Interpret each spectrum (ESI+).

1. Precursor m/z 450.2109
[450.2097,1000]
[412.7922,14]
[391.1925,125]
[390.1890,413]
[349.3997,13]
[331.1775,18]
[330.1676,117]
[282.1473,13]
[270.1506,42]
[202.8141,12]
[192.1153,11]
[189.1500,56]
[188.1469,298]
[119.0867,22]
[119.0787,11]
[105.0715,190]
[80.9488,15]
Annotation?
Neutral losses: C2H4O2 to 390.1890. No confident formula. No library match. RT = 4.5 min

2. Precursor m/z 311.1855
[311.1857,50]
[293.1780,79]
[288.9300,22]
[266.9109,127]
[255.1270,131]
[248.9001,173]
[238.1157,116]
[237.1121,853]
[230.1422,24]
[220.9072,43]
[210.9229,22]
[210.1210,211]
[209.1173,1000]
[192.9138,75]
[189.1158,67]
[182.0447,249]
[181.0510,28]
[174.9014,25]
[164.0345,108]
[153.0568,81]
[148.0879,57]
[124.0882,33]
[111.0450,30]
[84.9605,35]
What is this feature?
Best ion formula, uncertain: C17H27O5+. RT = 4.5 min.
Fragment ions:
- 209.1173 C12H17O3+
- 237.1121 C13H17O4+ (C4H10O lost)
- 311.1857 C17H27O5+ (precursor)

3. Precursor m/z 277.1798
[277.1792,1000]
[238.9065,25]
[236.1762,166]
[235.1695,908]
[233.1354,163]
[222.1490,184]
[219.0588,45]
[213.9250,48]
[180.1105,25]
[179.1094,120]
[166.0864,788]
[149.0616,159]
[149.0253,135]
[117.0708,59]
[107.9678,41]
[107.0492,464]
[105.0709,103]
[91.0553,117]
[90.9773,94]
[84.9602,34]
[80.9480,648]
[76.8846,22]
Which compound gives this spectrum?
The ion is C17H25O3+. A better scan would help confirm this. RT = 4.6 min

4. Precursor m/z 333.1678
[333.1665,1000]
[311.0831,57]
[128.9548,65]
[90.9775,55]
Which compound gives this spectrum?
Best ion formula, uncertain: C17H26NaO5+. A better scan would help confirm this. RT = 4.5 min

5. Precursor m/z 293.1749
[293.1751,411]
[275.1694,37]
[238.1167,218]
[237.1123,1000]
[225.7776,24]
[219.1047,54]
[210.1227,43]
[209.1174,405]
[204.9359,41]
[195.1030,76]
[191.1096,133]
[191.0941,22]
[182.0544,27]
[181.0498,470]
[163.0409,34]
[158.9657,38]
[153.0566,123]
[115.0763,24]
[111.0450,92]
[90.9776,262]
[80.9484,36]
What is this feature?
Best ion formula, uncertain: C17H25O4+. RT = 4.6 min.
Fragment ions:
- 111.0450 C6H7O2+
- 181.0498 C9H9O4+
- 195.1030 C11H15O3+ (C6H10O lost)
- 209.1174 C12H17O3+ (C5H8O lost)
- 237.1123 C13H17O4+ (C4H8 lost)
- 293.1751 C17H25O4+ (precursor)

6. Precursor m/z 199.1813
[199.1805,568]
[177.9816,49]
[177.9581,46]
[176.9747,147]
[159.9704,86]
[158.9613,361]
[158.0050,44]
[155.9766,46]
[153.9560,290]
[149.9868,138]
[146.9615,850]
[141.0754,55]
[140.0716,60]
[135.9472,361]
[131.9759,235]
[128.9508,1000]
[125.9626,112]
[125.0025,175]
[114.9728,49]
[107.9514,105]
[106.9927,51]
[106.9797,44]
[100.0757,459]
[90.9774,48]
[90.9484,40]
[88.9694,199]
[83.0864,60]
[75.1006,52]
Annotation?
Best ion formula, uncertain: C11H23N2O+. The call may need more than this one scan. Some main peaks are unassigned, so the spectrum may be mixed. RT = 4.5 min

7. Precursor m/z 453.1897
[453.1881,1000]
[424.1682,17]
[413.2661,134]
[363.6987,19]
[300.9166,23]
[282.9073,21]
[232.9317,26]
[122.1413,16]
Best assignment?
The ion is C24H30NaO7+. This ion alone may not settle the call. RT = 4.6 min

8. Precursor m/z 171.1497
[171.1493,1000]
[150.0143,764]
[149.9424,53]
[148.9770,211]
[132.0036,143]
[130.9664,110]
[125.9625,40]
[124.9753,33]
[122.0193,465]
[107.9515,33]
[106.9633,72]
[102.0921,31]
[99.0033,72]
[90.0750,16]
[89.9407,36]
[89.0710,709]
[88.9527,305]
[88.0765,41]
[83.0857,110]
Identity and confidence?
Best ion formula, uncertain: C9H19N2O+. The call may need more than this one scan. Some main peaks are unassigned, so the spectrum may be mixed. RT = 4.4 min

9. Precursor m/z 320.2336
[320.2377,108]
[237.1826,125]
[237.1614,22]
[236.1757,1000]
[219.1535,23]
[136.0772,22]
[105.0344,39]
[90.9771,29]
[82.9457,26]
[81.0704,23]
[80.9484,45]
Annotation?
Tentative formulas, best first: C18H30N3O2+, score 0.67. The first would be C18H29N3O2 as [M+H]+. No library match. RT = 4.7 min

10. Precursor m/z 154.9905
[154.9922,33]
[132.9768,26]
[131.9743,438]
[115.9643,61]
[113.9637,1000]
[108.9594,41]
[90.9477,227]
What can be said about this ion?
Likely inorganic or metal-containing ion. RT = 4.7 min

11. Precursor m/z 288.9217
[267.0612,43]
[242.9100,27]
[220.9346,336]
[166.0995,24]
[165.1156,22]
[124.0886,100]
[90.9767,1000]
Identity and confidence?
Likely inorganic or metal-containing ion. RT = 4.5 min

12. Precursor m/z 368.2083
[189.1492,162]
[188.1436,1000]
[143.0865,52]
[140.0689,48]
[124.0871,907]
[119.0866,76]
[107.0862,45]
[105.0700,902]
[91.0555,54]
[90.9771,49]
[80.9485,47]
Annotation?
Best ion formula, uncertain: C19H30NO6+. A better scan would help confirm this. RT = 4.5 min.
Fragment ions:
- 91.0555 C7H7+
- 105.0700 C8H9+
- 107.0862 C8H11+
- 119.0866 C9H11+
- 143.0865 C11H11+
- 188.1436 C13H18N+

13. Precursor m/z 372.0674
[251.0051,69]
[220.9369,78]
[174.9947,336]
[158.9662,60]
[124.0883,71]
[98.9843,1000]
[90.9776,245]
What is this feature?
Likely inorganic or metal-containing ion. RT = 4.6 min

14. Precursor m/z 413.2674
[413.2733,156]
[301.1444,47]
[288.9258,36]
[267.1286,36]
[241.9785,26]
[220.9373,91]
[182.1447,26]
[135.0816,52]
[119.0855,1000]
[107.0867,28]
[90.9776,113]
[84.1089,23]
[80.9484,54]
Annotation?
Ion C24H38NaO4+, likely [M+Na]+ of C24H38O4; structure open. A better scan would help confirm this. RT = 4.7 min.
Structure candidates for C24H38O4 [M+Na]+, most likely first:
- Bis(2-ethylhexyl) terephthalate, CCCCC(CC)COC(=O)c1ccc(C(=O)OCC(CC)CCCC)cc1 0.30
- dioctyl benzene-1,4-dicarboxylate, CCCCCCCCOC(=O)c1ccc(C(=O)OCCCCCCCC)cc1 0.13
- bis(2-ethylhexyl) benzene-1,3-dicarboxylate, CCCCC(CC)COC(=O)c1cccc(C(=O)OCC(CC)CCCC)c1 0.04
- something else 0.53
Fragment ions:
- 119.0855 C9H11+
- 135.0816 C9H11O+

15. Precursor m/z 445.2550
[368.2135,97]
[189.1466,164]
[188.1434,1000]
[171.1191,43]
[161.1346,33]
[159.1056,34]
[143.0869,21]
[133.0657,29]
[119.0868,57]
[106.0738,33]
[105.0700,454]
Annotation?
No confident formula. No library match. RT = 4.5 min

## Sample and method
Sample origin: Zea mays with Bacillus subtilis
Mass spectrometer: Q-Exactive
Preparation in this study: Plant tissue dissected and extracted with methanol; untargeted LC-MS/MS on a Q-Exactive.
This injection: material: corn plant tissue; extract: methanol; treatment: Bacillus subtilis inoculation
Dataset: Corn-Bacillus Interaction V
